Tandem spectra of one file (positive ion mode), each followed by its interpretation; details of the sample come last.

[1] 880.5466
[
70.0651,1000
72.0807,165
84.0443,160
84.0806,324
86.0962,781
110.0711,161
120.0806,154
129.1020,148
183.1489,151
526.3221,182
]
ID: Likely formula C42H73N9O11 ([M+H]+, ion C42H74N9O11+). Class: Polypeptides. A better scan would help confirm this. Retention 2.6 min.
Peak assignments: 70.0651 C4H8N+ | 72.0807 C4H10N+ | 84.0443 C4H6NO+ | 84.0806 C5H10N+ | 86.0962 C5H12N+ | 110.0711 C5H8N3+ | 120.0806 C8H10N+ | 129.1020 C6H13N2O+ | 183.1489 C10H19N2O+

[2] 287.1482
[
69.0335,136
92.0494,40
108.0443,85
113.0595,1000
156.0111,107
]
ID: Likely formula C14H22O6 ([M+H]+, ion C14H23O6+). Retention 2.7 min.
Peak assignments: 69.0335 C4H5O+ | 113.0595 C6H9O2+
Chance of each structure for C14H22O6 [M+H]+: 0.56 C=C(C)C(=O)OCCOCCOCCOC(=O)C(=C)C | 0.07 C=C(C)C(=O)OC(C)OCCOC(C)OC(=O)C(=C)C | 0.37 not listed

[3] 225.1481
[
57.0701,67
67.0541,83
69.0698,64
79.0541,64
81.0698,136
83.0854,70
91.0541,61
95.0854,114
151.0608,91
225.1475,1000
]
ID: Low-mass fragments fit 95.0854 C7H11+, 91.0541 C7H7+, 83.0854 C6H11+, 81.0698 C6H9+, 79.0541 C6H7+, 69.0698 C5H9+, 67.0541 C5H7+, 57.0701 C4H9+. Commonly read as 91.0541 (benzyl or tropylium), though other structures fit. Retention 2.9 min.

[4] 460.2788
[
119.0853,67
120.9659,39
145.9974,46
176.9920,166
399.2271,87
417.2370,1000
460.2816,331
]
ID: A weak lead: LPE O-16:1, C21H44NO6P, [M+Na]+. Retention 3.0 min.
Peak assignments: 119.0853 C9H11+ | 145.9974 C2H6NNaO3P+ | 176.9920 C3H7NaO5P+ | 399.2271 C19H37NaO5P+ | 417.2370 C19H39NaO6P+ | 460.2816 C21H44NNaO6P+ precursor

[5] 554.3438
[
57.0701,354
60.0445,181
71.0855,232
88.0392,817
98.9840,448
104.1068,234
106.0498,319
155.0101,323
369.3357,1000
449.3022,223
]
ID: A weak lead: LPS 20:0, C26H52NO9P, [M+H]+. Retention 3.2 min.
Peak assignments: 57.0701 C4H9+ | 60.0445 C2H6NO+ | 71.0855 C5H11+ | 88.0392 C3H6NO2+ | 98.9840 H4O4P+ | 104.1068 C5H14NO+ | 106.0498 C3H8NO3+ | 155.0101 C3H8O5P+ | 369.3357 C23H45O3+ | 449.3022 C23H46O6P+

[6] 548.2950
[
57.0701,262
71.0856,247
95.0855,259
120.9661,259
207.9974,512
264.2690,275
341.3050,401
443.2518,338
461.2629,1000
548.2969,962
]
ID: Likely the lipid LPS 18:0 (C24H48NO9P, [M+Na]+). Retention 3.8 min.
Peak assignments: 57.0701 C4H9+ | 71.0856 C5H11+ | 95.0855 C7H11+ | 207.9974 C3H8NNaO6P+ | 264.2690 C18H34N+ | 341.3050 C21H41O3+ | 443.2518 C21H41NaO6P+ | 461.2629 C21H43NaO7P+ | 548.2969 C24H48NNaO9P+ precursor

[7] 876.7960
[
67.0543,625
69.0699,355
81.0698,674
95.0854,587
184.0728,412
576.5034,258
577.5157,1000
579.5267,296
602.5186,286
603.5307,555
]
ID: Low-mass fragments fit 95.0854 C7H11+, 81.0698 C6H9+, 69.0699 C5H9+, 67.0543 C5H7+. Retention 3.9 min.

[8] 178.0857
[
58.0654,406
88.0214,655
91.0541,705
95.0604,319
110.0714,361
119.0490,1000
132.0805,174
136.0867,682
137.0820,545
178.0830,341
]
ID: Composition C10H12NO2+; not identified further. Retention 4.0 min.

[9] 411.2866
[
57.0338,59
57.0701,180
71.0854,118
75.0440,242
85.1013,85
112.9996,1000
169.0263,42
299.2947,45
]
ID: [M+H]+ of C20H43O6P; a weak lead is mlpa(O-16:0), CCCCCCCCCCCCCCCCOCC(O)COP(=O)(O)OC or something close to it. Class: Glycerophospholipids. Retention 4.8 min.
Peak assignments: 57.0338 C3H5O+ | 57.0701 C4H9+ | 71.0854 C5H11+ | 75.0440 C3H7O2+ | 85.1013 C6H13+ | 112.9996 CH6O4P+ | 169.0263 C4H10O5P+ | 299.2947 C19H39O2+
Chance of each structure for C20H43O6P [M+H]+: 0.52 mlpa(O-16:0), CCCCCCCCCCCCCCCCOCC(O)COP(=O)(O)OC | 0.48 not listed

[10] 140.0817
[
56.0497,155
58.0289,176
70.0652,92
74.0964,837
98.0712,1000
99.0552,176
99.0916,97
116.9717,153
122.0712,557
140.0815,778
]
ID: Likely formula C6H9N3O ([M+H]+, ion C6H10N3O+). Retention 5.5 min.
Peak assignments: 56.0497 C3H6N+ | 58.0289 C2H4NO+ | 70.0652 C4H8N+ | 98.0712 C4H8N3+ | 99.0552 C4H7N2O+ | 122.0712 C6H8N3+ | 140.0815 C6H10N3O+ precursor

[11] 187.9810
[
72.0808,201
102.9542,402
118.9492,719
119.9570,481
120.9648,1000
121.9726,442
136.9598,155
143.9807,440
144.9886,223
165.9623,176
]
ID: Likely inorganic or metal-containing ion. Retention 5.7 min.

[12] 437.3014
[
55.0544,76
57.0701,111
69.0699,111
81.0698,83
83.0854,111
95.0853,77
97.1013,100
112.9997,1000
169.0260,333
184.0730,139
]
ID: Likely formula C22H45O6P ([M+H]+, ion C22H46O6P+). Retention 5.9 min.
Peak assignments: 55.0544 C4H7+ | 57.0701 C4H9+ | 69.0699 C5H9+ | 81.0698 C6H9+ | 83.0854 C6H11+ | 95.0853 C7H11+ | 97.1013 C7H13+ | 112.9997 CH6O4P+ | 169.0260 C4H10O5P+
Chance of each structure for C22H45O6P [M+H]+: 0.18 CCCCCCCCC=CCCCCCCCCOCC(O)COP(=O)(O)OC (in silico) | 0.82 not listed

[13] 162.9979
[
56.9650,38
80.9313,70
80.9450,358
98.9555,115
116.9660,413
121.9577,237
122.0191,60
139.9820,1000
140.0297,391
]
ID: Likely inorganic or metal-containing ion. A better scan would help confirm this. Retention 6.0 min.

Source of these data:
MS platform: Q Exactive
Run type: pooled QC
Method: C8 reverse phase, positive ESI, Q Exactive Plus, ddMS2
Study: Mice GIMap Stomach Positive
